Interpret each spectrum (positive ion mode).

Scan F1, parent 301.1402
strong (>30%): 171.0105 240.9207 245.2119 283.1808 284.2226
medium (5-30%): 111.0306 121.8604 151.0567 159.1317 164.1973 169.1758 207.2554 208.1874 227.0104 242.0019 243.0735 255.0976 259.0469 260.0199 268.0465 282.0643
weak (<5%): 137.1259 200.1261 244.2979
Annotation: Tentative composition C16H22NaO4+. This scan alone may not settle the call. Eluted at 23.7 min.

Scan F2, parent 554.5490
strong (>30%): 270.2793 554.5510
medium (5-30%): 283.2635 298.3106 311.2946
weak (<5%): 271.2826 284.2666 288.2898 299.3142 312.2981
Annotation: Tentative composition C35H72NO3+. This scan alone may not settle the call. Eluted at 23.9 min.
Assigned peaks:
  m/z 554.5510 precursor
  m/z 311.2946 C20H39O2+
  m/z 298.3106 C19H40NO+
  m/z 288.2898 C17H38NO2+
  m/z 283.2635 C18H35O2+
  m/z 270.2793 C17H36NO+

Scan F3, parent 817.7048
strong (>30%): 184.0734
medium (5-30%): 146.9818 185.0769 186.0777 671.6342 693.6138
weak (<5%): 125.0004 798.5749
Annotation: Tentative composition C47H96N2O6P+. What was isolated is the M+2 isotope of that ion. Eluted at 23.9 min.

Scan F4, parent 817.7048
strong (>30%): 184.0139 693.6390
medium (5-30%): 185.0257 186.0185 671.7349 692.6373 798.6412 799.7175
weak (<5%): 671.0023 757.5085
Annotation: Tentative composition C47H96N2O6P+. What was isolated is the M+2 isotope of that ion. Eluted at 23.9 min.

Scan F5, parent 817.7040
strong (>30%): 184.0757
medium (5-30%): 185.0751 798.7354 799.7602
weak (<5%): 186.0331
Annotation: Tentative composition C47H96N2O6P+. What was isolated is the M+2 isotope of that ion. Eluted at 24.0 min.

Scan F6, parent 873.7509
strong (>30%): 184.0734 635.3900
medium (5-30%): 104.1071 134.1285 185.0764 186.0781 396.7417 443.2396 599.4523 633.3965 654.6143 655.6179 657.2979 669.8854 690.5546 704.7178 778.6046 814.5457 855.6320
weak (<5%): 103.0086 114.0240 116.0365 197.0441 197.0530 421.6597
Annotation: Low-mass fragments fit 134.1285 C5H16N3O+, 104.1071 C5H14NO+. Eluted at 24.1 min.

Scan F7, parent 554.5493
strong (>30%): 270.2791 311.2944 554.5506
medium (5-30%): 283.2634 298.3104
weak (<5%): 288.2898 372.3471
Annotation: Tentative composition C35H72NO3+. This scan alone may not settle the call. Eluted at 24.1 min.
Assigned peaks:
  m/z 554.5506 precursor
  m/z 311.2944 C20H39O2+
  m/z 298.3104 C19H40NO+
  m/z 283.2634 C18H35O2+
  m/z 270.2791 C17H36NO+

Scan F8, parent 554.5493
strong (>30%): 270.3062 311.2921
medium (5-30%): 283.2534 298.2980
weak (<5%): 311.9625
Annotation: Tentative composition C35H72NO3+. This scan alone may not settle the call. Eluted at 24.1 min.

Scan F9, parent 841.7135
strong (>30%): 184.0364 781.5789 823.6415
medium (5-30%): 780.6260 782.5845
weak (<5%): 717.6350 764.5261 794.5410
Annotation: Tentatively the lipid SM 44:1;O3 (C49H99N2O7P, [M+H-H2O]+). Eluted at 24.2 min.
Assigned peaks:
  m/z 184.0364 C4H11NO5P+

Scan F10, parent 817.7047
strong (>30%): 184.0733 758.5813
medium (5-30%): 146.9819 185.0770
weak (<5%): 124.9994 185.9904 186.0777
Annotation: Tentative composition C47H96N2O6P+. What was isolated is the M+2 isotope of that ion. Eluted at 24.2 min.

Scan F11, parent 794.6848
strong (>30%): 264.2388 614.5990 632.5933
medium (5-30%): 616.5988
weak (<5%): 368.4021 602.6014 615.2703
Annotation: Tentative composition C48H92NO7+. This scan alone may not settle the call. Eluted at 24.3 min.

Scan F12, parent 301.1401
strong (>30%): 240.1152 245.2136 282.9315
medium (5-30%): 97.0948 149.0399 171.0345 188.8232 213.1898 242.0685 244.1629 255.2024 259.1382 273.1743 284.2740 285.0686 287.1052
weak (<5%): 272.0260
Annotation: Tentative composition C16H22NaO4+. This scan alone may not settle the call. Eluted at 24.3 min.

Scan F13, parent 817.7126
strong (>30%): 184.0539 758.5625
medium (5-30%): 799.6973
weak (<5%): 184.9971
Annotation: Tentative composition C47H98N2O6P+. This scan alone may not settle the call. Eluted at 24.4 min.

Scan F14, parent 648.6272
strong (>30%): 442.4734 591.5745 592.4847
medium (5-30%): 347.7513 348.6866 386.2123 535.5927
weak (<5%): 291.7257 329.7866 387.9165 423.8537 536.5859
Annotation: Likely inorganic or metal-containing ion. Eluted at 24.4 min.

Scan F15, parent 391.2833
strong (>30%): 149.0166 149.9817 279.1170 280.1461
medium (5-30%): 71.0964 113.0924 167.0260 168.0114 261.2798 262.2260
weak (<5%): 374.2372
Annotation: Tentative composition C24H39O4+. This scan alone may not settle the call. Much of the strong signal is not assigned to this ion. Eluted at 24.4 min.

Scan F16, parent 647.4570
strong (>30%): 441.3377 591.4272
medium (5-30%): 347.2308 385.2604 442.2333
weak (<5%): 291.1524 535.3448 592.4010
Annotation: Composition C42H64O3P+; not identified further. This scan alone may not settle the call. Eluted at 24.5 min.

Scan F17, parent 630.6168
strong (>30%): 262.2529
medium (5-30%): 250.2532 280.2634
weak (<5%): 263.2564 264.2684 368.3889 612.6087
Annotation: Tentatively the lipid Cer 42:2;O2 (C42H81NO3, [M+H-H2O]+). Eluted at 24.5 min.
Assigned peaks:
  m/z 280.2634 C18H34NO+
  m/z 262.2529 C18H32N+
  m/z 250.2532 C17H32N+

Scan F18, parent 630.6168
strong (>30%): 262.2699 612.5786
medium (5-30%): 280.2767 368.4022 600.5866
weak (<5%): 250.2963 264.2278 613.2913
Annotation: Composition C42H80NO2+; not identified further. This scan alone may not settle the call. Eluted at 24.5 min.

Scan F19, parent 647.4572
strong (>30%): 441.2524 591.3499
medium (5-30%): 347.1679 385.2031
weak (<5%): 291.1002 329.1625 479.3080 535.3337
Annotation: Composition C42H64O3P+; not identified further. This scan alone may not settle the call. Eluted at 24.6 min.

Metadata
Species: Homo sapiens
Study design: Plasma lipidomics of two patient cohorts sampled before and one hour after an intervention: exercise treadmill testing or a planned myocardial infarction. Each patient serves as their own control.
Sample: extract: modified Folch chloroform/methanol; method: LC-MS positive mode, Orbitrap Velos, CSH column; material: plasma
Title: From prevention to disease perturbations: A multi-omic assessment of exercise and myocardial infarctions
